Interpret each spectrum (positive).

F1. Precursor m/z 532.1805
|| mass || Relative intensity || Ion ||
|| 72.044 || 5 || C3H6NO+ ||
|| 89.059 || 14 || C4H9O2+ ||
|| 133.086 || 8 || C6H13O3+ ||
|| 217.049 || 4 || C12H9O4+ ||
|| 221.043 || 9 || C11H9O5+ ||
|| 222.052 || 17 || C11H10O5+• ||
|| 223.061 || 16 || C11H11O5+ ||
|| 259.059 || 9 || C14H11O5+ ||
|| 271.059 || 4 || C15H11O5+ ||
|| 301.105 || 5 || C17H17O5+ ||
|| 341.101 || 13 || C19H17O6+ ||
|| 359.112 || 24 || C19H19O7+ ||
|| 368.076 || 4 || C19H14NO7+ ||
|| 401.121 || 13 ||  ||
|| 427.100 || 4 || C22H19O9+ ||
|| 469.135 || 9 ||  ||
|| 500.154 || 100 || C25H26NO10+ ||
|| 501.160 || 10 ||  ||
Assignment: Best ion formula, uncertain: C26H30NO11+. Eluted at 3.9 min.

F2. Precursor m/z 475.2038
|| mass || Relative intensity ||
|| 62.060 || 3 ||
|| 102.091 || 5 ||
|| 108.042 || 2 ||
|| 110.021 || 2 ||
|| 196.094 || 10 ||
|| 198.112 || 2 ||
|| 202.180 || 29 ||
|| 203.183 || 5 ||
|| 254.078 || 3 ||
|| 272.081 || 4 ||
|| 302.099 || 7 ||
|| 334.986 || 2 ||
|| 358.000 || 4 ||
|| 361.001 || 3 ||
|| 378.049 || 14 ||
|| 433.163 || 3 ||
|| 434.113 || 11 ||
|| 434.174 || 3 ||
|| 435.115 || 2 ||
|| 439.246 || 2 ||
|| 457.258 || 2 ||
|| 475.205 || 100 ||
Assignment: By mass alone: 102.091 C5H12NO+, 62.060 C2H8NO+. Formula: undetermined. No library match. Eluted at 3.9 min.

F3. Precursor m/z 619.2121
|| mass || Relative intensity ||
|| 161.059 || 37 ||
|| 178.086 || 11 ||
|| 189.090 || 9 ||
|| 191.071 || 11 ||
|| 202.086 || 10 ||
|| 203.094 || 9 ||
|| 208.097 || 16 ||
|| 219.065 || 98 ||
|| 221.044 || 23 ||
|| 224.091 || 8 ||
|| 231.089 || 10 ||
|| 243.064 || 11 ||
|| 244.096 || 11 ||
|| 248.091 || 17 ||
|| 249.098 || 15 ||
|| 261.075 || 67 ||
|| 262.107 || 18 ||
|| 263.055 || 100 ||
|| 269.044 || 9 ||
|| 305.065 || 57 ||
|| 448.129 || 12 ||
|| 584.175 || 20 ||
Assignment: Neutral losses: H2O + NH3 to 584.175. Tentative formulas, best first: C29H35N2O13+ 0.20. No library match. Eluted at 4.2 min.

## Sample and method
Source: Alternaria
Mass spectrometer: Q Exactive
Extract: ethyl acetate
Method: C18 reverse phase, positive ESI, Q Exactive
Material: fungal culture extract
Time: 3 weeks
Title: Chemical and Genetic Fungal Diversity
Accession: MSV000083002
